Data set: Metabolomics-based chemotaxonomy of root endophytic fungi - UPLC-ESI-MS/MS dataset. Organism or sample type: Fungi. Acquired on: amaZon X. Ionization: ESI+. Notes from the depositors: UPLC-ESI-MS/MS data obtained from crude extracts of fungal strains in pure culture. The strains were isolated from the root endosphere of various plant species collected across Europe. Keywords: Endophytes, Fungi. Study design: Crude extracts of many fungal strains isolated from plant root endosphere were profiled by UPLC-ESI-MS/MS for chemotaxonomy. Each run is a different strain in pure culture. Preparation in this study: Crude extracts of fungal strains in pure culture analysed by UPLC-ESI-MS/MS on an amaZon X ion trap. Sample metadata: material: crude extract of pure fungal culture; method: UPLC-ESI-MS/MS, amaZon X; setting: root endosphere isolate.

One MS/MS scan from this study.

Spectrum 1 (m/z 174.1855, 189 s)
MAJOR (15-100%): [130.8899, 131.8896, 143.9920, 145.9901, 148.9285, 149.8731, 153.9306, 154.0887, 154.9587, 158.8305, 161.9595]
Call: Ion formula probably C10H24NO+. Much of the strong signal is not assigned to this ion.
